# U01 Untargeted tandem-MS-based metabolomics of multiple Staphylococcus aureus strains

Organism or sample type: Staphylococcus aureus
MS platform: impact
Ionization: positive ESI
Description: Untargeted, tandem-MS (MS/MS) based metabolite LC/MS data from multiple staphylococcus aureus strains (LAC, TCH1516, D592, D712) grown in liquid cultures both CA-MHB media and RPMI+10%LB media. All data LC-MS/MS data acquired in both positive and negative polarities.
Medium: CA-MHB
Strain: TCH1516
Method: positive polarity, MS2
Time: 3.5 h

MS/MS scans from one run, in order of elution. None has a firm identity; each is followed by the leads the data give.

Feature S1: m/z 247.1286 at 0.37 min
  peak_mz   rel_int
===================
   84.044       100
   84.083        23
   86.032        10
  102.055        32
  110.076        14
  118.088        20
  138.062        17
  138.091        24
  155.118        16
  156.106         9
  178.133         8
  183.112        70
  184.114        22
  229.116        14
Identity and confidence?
Tentatively H-glu-val-oh, CC(C)C(NC(=O)C(N)CCC(=O)O)C(=O)O or a related isomer (C10H18N2O5, [M+H]+). (p = 0.57).
Chance of each structure for C10H18N2O5 [M+H]+: H-glu-val-oh, CC(C)C(NC(=O)C(N)CCC(=O)O)C(=O)O (57%); other (43%)
Assigned peaks: 84.044 C4H6NO+; 102.055 C4H8NO2+; 138.091 C8H12NO+; 155.118 C8H15N2O+ loss of C2H4O4; 183.112 C9H15N2O2+ loss of CH2O2 + H2O; 229.116 C10H17N2O4+ loss of H2O

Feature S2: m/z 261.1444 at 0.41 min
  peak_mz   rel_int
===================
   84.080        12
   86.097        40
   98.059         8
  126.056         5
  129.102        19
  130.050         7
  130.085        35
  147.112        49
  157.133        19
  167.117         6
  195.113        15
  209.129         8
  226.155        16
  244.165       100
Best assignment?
Likely formula C11H20N2O5 ([M+H]+, ion C11H21N2O5+). Class: Carboxylic acids and derivatives. (p = 0.98).
Assigned peaks: 84.080 C5H10N+; 86.097 C5H12N+; 98.059 C5H8NO+; 129.102 C6H13N2O+; 130.050 C5H8NO3+; 130.085 C6H12NO2+; 147.112 C6H15N2O2+; 157.133 C8H17N2O+; 167.117 C9H15N2O+ loss of C2H6O4; 195.113 C10H15N2O2+ loss of CH6O3

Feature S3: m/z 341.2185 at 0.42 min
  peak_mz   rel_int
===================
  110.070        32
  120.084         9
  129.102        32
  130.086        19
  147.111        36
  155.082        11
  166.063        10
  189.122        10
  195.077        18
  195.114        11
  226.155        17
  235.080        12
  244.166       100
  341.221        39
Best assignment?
[M+H]+ of C16H28N4O4; probably prolylprolyllysine, NCCCCC(NC(=O)C1CCCN1C(=O)C1CCCN1)C(=O)O or a near isomer. (p = 0.76).
Chance of each structure for C16H28N4O4 [M+H]+: prolylprolyllysine, NCCCCC(NC(=O)C1CCCN1C(=O)C1CCCN1)C(=O)O (25%); other (75%)
Assigned peaks: 110.070 C5H8N3+; 129.102 C6H13N2O+; 130.086 C6H12NO2+; 155.082 C7H11N2O2+; 166.063 C12H8N+; 189.122 C8H17N2O3+; 195.077 C9H11N2O3+; 195.114 C10H15N2O2+; 341.221 precursor

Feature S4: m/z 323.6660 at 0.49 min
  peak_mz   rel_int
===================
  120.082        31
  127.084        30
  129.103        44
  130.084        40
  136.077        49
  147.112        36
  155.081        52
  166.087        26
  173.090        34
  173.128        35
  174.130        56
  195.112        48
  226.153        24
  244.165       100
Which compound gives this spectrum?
No annotation.

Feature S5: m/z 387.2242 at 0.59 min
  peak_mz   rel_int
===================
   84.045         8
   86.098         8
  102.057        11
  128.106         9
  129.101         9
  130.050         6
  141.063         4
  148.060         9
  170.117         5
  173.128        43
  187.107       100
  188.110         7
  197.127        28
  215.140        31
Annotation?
Likely formula C17H30N4O6 ([M+H]+, ion C17H31N4O6+). A better scan would help confirm this. (p = 0.92).
Chance of each structure for C17H30N4O6 [M+H]+: CCC(C)C(NC(=O)C(N)CO)C(=O)N1CCCC1C(=O)NC(C)C(=O)O (in silico) (7%); CC(C)CC(NC(=O)C(N)CO)C(=O)N1CCCC1C(=O)NC(C)C(=O)O (in silico) (7%); CC(NC(=O)C1CCCN1C(=O)C(NC(=O)C(N)C(C)O)C(C)C)C(=O)O (in silico) (3%); other (83%)
Assigned peaks: 84.045 C4H6NO+; 128.106 C7H14NO+; 129.101 C6H13N2O+; 130.050 C5H8NO3+; 148.060 C5H10NO4+; 170.117 C9H16NO2+; 173.128 C8H17N2O2+; 187.107 C8H15N2O3+; 197.127 C10H17N2O2+; 215.140 C10H19N2O3+

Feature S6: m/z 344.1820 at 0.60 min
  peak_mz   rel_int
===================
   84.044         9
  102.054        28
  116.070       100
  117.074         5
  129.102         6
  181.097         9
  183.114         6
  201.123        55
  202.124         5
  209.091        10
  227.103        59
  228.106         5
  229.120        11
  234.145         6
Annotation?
Tentatively Glu-Val-Pro, CC(C)C(NC(=O)C(N)CCC(=O)O)C(=O)N1CCCC1C(=O)O or a related isomer (C15H25N3O6, [M+H]+). (p = 0.54).
Chance of each structure for C15H25N3O6 [M+H]+: Glu-Val-Pro, CC(C)C(NC(=O)C(N)CCC(=O)O)C(=O)N1CCCC1C(=O)O (54%); other (46%)
Assigned peaks: 84.044 C4H6NO+; 102.054 C4H8NO2+; 116.070 C5H10NO2+; 129.102 C6H13N2O+; 181.097 C9H13N2O2+; 183.114 C14H15+; 201.123 C9H17N2O3+; 209.091 C10H13N2O3+; 227.103 C10H15N2O4+

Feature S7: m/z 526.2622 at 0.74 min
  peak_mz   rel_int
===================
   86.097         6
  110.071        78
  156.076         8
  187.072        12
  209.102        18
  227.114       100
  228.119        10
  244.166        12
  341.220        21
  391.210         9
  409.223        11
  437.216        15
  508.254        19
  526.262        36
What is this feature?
Tentatively CC(C)CC(NC(=O)CNC(=O)C(N)CCC(=O)O)C(=O)NC(Cc1cnc[nH]1)C(=O)NC(C)C(=O)O or a related isomer (C22H35N7O8, [M+H]+). Class: Polypeptides. (p = 0.52).
Chance of each structure for C22H35N7O8 [M+H]+: CC(C)CC(NC(=O)CNC(=O)C(N)CCC(=O)O)C(=O)NC(Cc1cnc[nH]1)C(=O)NC(C)C(=O)O (24%); CCC(C)C(NC(=O)CNC(=O)C(N)CCC(=O)O)C(=O)NC(Cc1cnc[nH]1)C(=O)NC(C)C(=O)O (in silico) (3%); other (73%)
Assigned peaks: 86.097 C5H12N+; 110.071 C5H8N3+; 156.076 C6H10N3O2+; 227.114 C9H15N4O3+; 526.262 precursor

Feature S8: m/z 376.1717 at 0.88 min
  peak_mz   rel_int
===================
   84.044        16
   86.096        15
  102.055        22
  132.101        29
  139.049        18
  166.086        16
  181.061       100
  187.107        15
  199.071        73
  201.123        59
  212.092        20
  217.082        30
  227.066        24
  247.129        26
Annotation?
Tentatively Glu-Asp-Leu, CC(C)CC(NC(=O)C(CC(=O)O)NC(=O)C(N)CCC(=O)O)C(=O)O or a related isomer (C15H25N3O8, [M+H]+). Class: Polypeptides. (p = 0.50).
Chance of each structure for C15H25N3O8 [M+H]+: Glu-Asp-Leu, CC(C)CC(NC(=O)C(CC(=O)O)NC(=O)C(N)CCC(=O)O)C(=O)O (18%); Glu-Asp-Ile, CCC(C)C(NC(=O)C(CC(=O)O)NC(=O)C(N)CCC(=O)O)C(=O)O (8%); other (74%)
Assigned peaks: 84.044 C4H6NO+; 86.096 C5H12N+; 102.055 C4H8NO2+; 132.101 C6H14NO2+; 139.049 C6H7N2O2+; 166.086 C9H12NO2+; 181.061 C8H9N2O3+; 187.107 C8H15N2O3+; 199.071 C8H11N2O4+; 201.123 C9H17N2O3+; 212.092 C10H14NO4+; 217.082 C8H13N2O5+; 227.066 C9H11N2O5+; 247.129 C10H19N2O5+

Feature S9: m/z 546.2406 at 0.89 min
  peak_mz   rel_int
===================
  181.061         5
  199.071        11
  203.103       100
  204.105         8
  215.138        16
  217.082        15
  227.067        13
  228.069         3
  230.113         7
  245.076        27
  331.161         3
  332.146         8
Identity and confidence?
Likely formula C22H35N5O11 ([M+H]+, ion C22H36N5O11+). (p = 0.90).
Chance of each structure for C22H35N5O11 [M+H]+: CC(C)C(NC(=O)C(CCC(=O)O)NC(=O)C(N)CC(=O)O)C(=O)N1CCCC1C(=O)NC(CO)C(=O)O (in silico) (13%); CC(C)C(NC(=O)C(CC(=O)O)NC(=O)C(N)CCC(=O)O)C(=O)N1CCCC1C(=O)NC(CO)C(=O)O (in silico) (4%); other (83%)
Assigned peaks: 181.061 C8H9N2O3+; 199.071 C8H11N2O4+; 203.103 C8H15N2O4+; 215.138 C10H19N2O3+; 217.082 C8H13N2O5+; 227.067 C9H11N2O5+; 230.113 C9H16N3O4+; 245.076 C9H13N2O6+

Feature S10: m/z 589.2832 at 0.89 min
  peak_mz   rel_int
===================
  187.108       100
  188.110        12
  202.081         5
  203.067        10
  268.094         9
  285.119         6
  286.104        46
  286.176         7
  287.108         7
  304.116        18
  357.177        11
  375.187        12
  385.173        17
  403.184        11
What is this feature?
Tentative composition C24H41N6O11+. (p = 0.55).
Assigned peaks: 187.108 C8H15N2O3+; 202.081 C7H12N3O4+; 286.176 C13H24N3O4+; 357.177 C15H25N4O6+

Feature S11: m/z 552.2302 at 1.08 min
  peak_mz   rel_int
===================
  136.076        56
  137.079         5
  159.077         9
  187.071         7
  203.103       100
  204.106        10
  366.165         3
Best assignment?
Tentatively CC(NC(=O)C(N)CC(=O)O)C(=O)NC(Cc1ccc(O)cc1)C(=O)N1CCCC1C(=O)NC(CO)C(=O)O or a related isomer (C24H33N5O10, [M+H]+). (p = 0.55).
Chance of each structure for C24H33N5O10 [M+H]+: CC(NC(=O)C(N)CC(=O)O)C(=O)NC(Cc1ccc(O)cc1)C(=O)N1CCCC1C(=O)NC(CO)C(=O)O (55%); other (45%)
Assigned peaks: 136.076 C8H10NO+; 159.077 C6H11N2O3+; 187.071 C7H11N2O4+; 203.103 C8H15N2O4+

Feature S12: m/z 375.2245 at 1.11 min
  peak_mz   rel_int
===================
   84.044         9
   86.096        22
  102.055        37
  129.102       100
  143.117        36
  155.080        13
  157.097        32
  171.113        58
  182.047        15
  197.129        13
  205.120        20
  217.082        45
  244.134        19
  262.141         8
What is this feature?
Likely formula C16H30N4O6 ([M+H]+, ion C16H31N4O6+). (p = 0.79).
Assigned peaks: 84.044 C4H6NO+; 86.096 C5H12N+; 102.055 C4H8NO2+; 129.102 C6H13N2O+; 143.117 C7H15N2O+; 155.080 C7H11N2O2+; 157.097 C7H13N2O2+; 171.113 C8H15N2O2+; 197.129 C10H17N2O2+; 205.120 C13H17O2+; 217.082 C8H13N2O5+; 244.134 C15H18NO2+; 262.141 C15H20NO3+

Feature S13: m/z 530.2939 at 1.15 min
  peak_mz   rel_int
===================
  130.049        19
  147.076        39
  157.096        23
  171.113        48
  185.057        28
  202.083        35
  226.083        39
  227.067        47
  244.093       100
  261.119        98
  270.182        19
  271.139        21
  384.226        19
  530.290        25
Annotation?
Tentatively CCC(C)C(N)C(=O)NCC(=O)NC(C(=O)NC(CC(N)=O)C(=O)NC(CCC(N)=O)C(=O)O)C(C)C or a related isomer (C22H39N7O8, [M+H]+). (p = 0.51).
Chance of each structure for C22H39N7O8 [M+H]+: CCC(C)C(N)C(=O)NCC(=O)NC(C(=O)NC(CC(N)=O)C(=O)NC(CCC(N)=O)C(=O)O)C(C)C (14%); CC(C)CC(N)C(=O)NCC(=O)NC(C(=O)NC(CC(N)=O)C(=O)NC(CCC(N)=O)C(=O)O)C(C)C (in silico) (3%); other (83%)
Assigned peaks: 130.049 C5H8NO3+; 147.076 C5H11N2O3+; 157.096 C7H13N2O2+; 171.113 C8H15N2O2+; 185.057 C8H5N6+; 261.119 C9H17N4O5+; 530.290 precursor

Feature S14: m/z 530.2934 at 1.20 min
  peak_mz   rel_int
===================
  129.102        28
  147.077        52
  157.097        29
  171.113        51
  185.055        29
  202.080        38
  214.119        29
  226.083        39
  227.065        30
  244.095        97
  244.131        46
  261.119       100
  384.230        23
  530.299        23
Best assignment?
Likely formula C22H39N7O8 ([M+H]+, ion C22H40N7O8+). A better scan would help confirm this. (p = 0.91).
Assigned peaks: 129.102 C6H13N2O+; 147.077 C5H11N2O3+; 157.097 C7H13N2O2+; 171.113 C8H15N2O2+; 202.080 C7H12N3O4+

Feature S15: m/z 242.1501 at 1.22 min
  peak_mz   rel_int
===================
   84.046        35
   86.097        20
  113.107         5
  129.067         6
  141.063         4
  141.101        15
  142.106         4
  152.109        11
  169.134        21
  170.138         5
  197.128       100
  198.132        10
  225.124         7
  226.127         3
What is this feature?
Likely formula C11H19N3O3 ([M+H]+, ion C11H20N3O3+). Class: Carboxylic acids and derivatives. A better scan would help confirm this. (p = 0.73).
Chance of each structure for C11H19N3O3 [M+H]+: CC(C)CC1NC(=O)C(CCC(N)=O)NC1=O (30%); other (70%)
Assigned peaks: 86.097 C5H12N+; 113.107 C6H13N2+; 141.101 C7H13N2O+; 197.128 C10H17N2O2+ loss of CH3NO; 225.124 C11H17N2O3+ loss of NH3
